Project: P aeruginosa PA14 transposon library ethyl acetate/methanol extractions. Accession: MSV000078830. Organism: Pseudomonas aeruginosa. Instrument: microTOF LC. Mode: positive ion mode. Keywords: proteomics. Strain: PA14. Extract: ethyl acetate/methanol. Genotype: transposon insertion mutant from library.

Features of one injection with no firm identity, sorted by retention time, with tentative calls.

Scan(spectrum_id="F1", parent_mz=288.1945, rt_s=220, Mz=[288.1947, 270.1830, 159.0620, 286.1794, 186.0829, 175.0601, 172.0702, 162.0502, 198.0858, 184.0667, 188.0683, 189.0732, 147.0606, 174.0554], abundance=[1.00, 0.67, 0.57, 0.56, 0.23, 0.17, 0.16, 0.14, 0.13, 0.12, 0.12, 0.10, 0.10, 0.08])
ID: Tentative composition C18H26NO2+.

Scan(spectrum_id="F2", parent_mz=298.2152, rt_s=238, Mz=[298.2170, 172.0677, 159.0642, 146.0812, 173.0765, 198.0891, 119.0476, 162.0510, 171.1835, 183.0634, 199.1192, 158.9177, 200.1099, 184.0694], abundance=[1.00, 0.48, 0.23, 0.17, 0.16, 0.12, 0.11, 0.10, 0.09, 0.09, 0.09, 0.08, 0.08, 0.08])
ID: Ion formula C20H28NO+; adduct and structure open. A better scan would help confirm this.

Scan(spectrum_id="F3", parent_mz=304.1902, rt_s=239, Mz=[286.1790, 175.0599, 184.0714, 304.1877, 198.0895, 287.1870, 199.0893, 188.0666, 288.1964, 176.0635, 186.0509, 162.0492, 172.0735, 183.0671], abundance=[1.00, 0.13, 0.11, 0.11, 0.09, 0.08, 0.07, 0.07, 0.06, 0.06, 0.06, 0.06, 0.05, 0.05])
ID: Tentative composition C18H26NO3+. A better scan would help confirm this. Confidence 0.82.
Peak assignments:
  286.1790 C18H24NO2+
  304.1877 C18H26NO3+ precursor

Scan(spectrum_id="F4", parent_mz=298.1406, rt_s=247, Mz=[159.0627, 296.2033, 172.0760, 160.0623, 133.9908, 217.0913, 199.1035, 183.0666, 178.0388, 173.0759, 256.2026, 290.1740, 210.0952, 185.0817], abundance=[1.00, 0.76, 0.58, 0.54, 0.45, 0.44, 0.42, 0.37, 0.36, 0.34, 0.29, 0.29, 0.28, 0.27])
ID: Tentative composition C16H21NNaO3+. Another ion of the same compound would help confirm this.

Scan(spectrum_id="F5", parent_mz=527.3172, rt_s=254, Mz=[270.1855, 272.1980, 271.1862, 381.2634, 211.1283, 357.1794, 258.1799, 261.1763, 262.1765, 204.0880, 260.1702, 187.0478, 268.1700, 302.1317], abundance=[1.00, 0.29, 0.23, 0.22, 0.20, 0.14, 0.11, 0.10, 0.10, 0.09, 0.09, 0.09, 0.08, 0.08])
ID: [M+Na]+ of C26H48O9; a weak lead is Rha-C10-C10, CCCCCCCC(CC(=O)O)OC(=O)CC(CCCCCCC)OC1OC(C)C(O)C(O)C1O or something close to it. A better scan would help confirm this. Confidence 0.54.
Peak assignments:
  211.1283 C10H20NaO3+
Structure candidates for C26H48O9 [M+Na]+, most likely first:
  Rha-C10-C10, CCCCCCCC(CC(=O)O)OC(=O)CC(CCCCCCC)OC1OC(C)C(O)C(O)C1O, p=54%
  other, p=46%

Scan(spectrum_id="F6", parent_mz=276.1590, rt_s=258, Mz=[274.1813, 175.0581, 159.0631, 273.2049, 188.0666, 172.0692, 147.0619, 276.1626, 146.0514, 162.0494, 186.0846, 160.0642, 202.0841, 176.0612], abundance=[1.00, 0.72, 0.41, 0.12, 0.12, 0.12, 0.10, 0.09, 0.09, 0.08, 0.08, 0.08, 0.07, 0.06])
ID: Tentative composition C16H22NO3+. A better scan would help confirm this. Much of the strong signal is not assigned to this ion.

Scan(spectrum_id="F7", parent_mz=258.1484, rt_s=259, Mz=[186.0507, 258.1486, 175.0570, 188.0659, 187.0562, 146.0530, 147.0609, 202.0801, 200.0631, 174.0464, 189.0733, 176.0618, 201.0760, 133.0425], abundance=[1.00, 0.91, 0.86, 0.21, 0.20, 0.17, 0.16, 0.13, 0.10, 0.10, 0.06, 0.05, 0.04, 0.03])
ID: Tentative composition C16H20NO2+. Much of the strong signal is not assigned to this ion.

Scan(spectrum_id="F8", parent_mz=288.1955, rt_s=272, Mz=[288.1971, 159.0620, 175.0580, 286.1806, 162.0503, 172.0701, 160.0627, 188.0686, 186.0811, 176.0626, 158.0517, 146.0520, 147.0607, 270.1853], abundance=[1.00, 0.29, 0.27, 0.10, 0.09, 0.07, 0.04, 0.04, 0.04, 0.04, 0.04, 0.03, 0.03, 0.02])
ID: Tentative composition C18H26NO2+. A better scan would help confirm this.

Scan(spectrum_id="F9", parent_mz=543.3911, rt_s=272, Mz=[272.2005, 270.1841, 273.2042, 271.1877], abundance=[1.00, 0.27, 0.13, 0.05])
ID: Tentative composition C36H51N2O2+. Confidence 0.76.
Peak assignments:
  270.1841 C18H24NO+
  272.2005 C18H26NO+

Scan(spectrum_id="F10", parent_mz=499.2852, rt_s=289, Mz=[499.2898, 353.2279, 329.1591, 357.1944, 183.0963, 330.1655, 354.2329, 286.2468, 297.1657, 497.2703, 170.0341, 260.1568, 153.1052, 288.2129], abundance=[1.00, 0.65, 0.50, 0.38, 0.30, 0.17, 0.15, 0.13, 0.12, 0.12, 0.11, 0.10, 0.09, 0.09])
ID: [M+Na]+ of C24H44O9; a weak lead is CCCCCCCC(CC(=O)O)OC(=O)CC(CCCCC)OC1OC(C)C(O)C(O)C1O or something close to it. A better scan would help confirm this. Confidence 0.51.
Peak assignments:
  297.1657 C14H26NaO5+
  353.2279 C18H34NaO5+
  357.1944 C18H29O7+
  499.2898 C24H44NaO9+ precursor
Structure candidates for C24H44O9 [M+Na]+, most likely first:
  CCCCCCCC(CC(=O)O)OC(=O)CC(CCCCC)OC1OC(C)C(O)C(O)C1O, p=22%
  other, p=78%

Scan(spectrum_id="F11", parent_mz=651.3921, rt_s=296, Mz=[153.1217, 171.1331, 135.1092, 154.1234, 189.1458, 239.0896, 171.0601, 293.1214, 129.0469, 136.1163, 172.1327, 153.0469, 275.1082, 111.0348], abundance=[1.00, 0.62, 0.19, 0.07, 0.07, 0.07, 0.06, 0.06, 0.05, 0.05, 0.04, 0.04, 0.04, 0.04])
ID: Tentative composition C32H59O13+. A better scan would help confirm this. Much of the strong signal is not assigned to this ion.

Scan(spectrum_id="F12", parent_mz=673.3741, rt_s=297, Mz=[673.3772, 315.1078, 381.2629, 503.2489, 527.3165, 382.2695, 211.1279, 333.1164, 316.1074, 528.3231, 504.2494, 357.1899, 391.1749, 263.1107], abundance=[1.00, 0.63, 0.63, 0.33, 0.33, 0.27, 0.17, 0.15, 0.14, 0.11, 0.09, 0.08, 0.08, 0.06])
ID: [M+Na]+ of C32H58O13; a weak lead is Rha-Rha-C10-C10, CCCCCCCC(CC(=O)O)OC(=O)CC(CCCCCCC)OC1OC(C)C(O)C(O)C1OC1OC(C)C(O)C(O)C1O or something close to it. Class: Fatty Acyls. Confidence 0.64.
Peak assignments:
  211.1279 C10H20NaO3+
  527.3165 C26H48NaO9+
  673.3772 C32H58NaO13+ precursor
Structure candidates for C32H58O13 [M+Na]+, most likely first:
  Rha-Rha-C10-C10, CCCCCCCC(CC(=O)O)OC(=O)CC(CCCCCCC)OC1OC(C)C(O)C(O)C1OC1OC(C)C(O)C(O)C1O, p=64%
  CCCCCCCC(CC(=O)O)OC(=O)CC(CCCCCCC)OC1OC(C)C(O)C(OC2OC(C)C(O)C(O)C2O)C1O, p=6%
  CCCCCCCC(CC(=O)O)OC(=O)CC(CCCCCCC)OC1(OC2OC(C)C(O)C(O)C2O)COC(C)C(O)C1O, p=5%
  CCCCCC(C)C(CC(=O)O)OC(=O)CC(OC1OC(C)C(O)C(O)C1OC1OC(C)C(O)C(O)C1O)C(C)CCCCC, p=4%
  other, p=21%

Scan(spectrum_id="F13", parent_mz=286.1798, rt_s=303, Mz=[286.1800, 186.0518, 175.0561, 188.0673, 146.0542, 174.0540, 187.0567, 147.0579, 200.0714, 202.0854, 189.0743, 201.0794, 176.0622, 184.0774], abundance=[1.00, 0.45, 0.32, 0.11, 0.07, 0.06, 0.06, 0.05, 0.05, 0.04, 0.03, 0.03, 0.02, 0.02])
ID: Tentative composition C18H24NO2+. A better scan would help confirm this.

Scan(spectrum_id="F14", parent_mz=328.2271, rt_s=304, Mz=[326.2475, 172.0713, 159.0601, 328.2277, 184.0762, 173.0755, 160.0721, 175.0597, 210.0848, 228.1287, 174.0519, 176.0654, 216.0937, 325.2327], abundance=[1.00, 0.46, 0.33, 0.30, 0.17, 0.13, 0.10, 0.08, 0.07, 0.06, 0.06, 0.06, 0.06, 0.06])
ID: Tentative composition C21H30NO2+. A better scan would help confirm this. Much of the strong signal is not assigned to this ion.

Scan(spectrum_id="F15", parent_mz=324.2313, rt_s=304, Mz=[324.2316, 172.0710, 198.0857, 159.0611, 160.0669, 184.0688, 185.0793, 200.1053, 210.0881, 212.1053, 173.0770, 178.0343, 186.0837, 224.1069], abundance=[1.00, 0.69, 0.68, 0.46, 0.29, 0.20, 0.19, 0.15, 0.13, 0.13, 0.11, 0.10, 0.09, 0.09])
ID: Tentative composition C22H30NO+. A better scan would help confirm this. Much of the strong signal is not assigned to this ion.

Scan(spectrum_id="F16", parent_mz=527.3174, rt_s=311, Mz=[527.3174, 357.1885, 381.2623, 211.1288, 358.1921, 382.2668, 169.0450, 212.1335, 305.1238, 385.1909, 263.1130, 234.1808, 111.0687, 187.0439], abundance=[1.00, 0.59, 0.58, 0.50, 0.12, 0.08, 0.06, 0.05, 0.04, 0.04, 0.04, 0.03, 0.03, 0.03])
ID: Likely Rha-C10-C10, CCCCCCCC(CC(=O)O)OC(=O)CC(CCCCCCC)OC1OC(C)C(O)C(O)C1O or a close isomer (C26H48O9, [M+Na]+). Confidence 0.78.
Peak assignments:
  187.0439 C4H11O8+
  211.1288 C10H20NaO3+
  527.3174 C26H48NaO9+ precursor
Structure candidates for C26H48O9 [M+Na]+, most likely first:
  Rha-C10-C10, CCCCCCCC(CC(=O)O)OC(=O)CC(CCCCCCC)OC1OC(C)C(O)C(O)C1O, p=78%
  other, p=22%

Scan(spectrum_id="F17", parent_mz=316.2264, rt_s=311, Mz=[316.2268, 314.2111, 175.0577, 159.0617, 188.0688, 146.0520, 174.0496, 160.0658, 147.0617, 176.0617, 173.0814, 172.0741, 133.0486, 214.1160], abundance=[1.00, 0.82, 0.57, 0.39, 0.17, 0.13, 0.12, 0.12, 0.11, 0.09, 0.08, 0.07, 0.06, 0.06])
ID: Tentative composition C20H30NO2+. A better scan would help confirm this.

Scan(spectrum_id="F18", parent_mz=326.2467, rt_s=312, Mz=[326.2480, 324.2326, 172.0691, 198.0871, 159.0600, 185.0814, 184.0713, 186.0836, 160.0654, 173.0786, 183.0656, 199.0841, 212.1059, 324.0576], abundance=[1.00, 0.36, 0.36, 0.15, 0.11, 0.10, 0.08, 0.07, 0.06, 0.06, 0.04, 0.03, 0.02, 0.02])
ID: Tentative composition C22H32NO+. A better scan would help confirm this.

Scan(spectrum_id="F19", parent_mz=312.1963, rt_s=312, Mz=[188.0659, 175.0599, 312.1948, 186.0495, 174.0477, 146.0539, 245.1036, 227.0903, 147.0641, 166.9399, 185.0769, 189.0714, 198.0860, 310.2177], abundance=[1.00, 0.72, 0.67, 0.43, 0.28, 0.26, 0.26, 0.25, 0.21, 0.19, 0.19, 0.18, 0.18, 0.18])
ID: Tentative composition C20H26NO2+. A better scan would help confirm this. Much of the strong signal is not assigned to this ion.

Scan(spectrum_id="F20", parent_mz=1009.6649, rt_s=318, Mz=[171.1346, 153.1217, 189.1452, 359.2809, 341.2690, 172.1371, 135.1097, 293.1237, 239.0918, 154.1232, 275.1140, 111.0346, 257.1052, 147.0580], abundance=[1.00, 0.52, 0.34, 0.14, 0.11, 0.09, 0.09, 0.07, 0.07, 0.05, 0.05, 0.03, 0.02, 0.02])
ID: Ion formula C52H97O18+; adduct and structure open. Another ion of the same compound would help confirm this. Much of the strong signal is not assigned to this ion.

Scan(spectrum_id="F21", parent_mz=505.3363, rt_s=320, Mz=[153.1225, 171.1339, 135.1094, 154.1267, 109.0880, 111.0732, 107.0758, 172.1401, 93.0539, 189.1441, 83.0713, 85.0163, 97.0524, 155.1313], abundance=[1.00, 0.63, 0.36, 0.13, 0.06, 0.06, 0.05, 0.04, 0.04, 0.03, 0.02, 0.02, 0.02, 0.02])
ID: Tentative composition C26H49O9+. A better scan would help confirm this. Much of the strong signal is not assigned to this ion.

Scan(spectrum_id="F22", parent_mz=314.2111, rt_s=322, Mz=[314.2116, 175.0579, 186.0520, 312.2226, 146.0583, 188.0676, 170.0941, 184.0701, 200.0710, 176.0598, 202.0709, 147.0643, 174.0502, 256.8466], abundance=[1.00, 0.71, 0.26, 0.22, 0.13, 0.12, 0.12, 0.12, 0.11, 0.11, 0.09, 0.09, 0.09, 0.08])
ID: Tentative composition C20H28NO2+. Much of the strong signal is not assigned to this ion.

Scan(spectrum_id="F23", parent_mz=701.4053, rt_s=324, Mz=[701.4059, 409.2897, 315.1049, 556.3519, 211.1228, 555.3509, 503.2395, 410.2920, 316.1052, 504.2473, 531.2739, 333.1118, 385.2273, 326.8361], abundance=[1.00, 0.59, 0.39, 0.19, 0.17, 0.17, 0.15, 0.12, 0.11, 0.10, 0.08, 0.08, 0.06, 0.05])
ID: [M+Na]+ of C34H62O13; a weak lead is CCCCCCCCCC(CC(=O)O)OC(=O)CC(CCCCCCC)OC1OC(C)C(O)C(O)C1OC1OC(C)C(O)C(O)C1O or something close to it. Confidence 0.52.
Peak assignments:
  409.2897 C22H42NaO5+
  555.3509 C28H52NaO9+
  701.4059 C34H62NaO13+ precursor
Structure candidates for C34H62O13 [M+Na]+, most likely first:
  CCCCCCCCCC(CC(=O)O)OC(=O)CC(CCCCCCC)OC1OC(C)C(O)C(O)C1OC1OC(C)C(O)C(O)C1O, p=38%
  other, p=62%

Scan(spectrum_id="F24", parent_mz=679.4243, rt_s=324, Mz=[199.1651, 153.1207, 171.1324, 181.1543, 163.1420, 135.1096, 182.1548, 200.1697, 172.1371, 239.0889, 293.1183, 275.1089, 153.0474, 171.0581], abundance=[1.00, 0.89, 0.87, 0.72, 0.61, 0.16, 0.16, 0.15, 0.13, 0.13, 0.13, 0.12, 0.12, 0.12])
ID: Tentative composition C34H63O13+. A better scan would help confirm this. Much of the strong signal is not assigned to this ion.

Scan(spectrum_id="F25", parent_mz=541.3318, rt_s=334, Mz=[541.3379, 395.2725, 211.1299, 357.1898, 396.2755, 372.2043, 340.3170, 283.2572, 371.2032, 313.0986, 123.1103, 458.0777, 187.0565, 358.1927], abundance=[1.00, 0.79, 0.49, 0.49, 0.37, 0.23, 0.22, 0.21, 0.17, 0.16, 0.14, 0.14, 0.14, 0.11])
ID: C27H50NaO9+; most likely C27H50O9 as [M+Na]+. No structure assigned. A better scan would help confirm this. Confidence 0.73.
Peak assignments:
  187.0565 C6H12NaO5+
  211.1299 C10H20NaO3+
  395.2725 C21H40NaO5+
  541.3379 C27H50NaO9+ precursor

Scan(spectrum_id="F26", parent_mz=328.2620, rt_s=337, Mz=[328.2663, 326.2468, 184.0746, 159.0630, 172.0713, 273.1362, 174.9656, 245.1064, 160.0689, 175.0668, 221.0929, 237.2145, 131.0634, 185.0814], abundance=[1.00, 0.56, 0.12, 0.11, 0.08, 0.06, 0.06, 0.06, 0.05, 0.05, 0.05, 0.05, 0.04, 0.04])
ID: Tentative composition C22H34NO+. A better scan would help confirm this.

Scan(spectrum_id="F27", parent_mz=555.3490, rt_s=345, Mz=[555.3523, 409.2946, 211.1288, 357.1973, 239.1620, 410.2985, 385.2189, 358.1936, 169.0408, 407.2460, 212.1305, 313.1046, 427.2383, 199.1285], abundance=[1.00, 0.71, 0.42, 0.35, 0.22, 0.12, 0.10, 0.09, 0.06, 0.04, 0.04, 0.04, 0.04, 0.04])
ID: [M+Na]+ of C28H52O9; a weak lead is CCCCCCCCCC(CC(=O)O)OC(=O)CC(CCCCCCC)OC1OC(C)C(O)C(O)C1O or something close to it. Class: Fatty Acyls. A better scan would help confirm this. Confidence 0.51.
Peak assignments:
  199.1285 C9H20NaO3+
  211.1288 C10H20NaO3+
  555.3523 C28H52NaO9+ precursor
Structure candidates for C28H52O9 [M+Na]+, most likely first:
  CCCCCCCCCC(CC(=O)O)OC(=O)CC(CCCCCCC)OC1OC(C)C(O)C(O)C1O, p=36%
  CCCCCCCCCC(CC(=O)OC(CCCCCCC)CC(=O)O)OC1OC(C)C(O)C(O)C1O, p=9%
  other, p=55%

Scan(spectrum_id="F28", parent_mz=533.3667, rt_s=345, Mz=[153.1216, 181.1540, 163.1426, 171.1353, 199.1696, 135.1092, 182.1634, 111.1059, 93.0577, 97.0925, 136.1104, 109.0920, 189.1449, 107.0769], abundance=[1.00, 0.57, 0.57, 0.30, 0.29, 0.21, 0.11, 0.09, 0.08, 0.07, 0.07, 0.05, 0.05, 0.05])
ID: Tentative composition C28H53O9+. A better scan would help confirm this. Much of the strong signal is not assigned to this ion.

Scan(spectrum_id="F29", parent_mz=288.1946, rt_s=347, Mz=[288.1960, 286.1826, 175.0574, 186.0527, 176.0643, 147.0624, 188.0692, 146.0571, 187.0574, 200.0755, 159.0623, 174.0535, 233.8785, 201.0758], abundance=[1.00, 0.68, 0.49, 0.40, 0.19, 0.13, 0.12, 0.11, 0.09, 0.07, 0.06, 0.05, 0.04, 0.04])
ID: Tentative composition C18H26NO2+. A better scan would help confirm this.
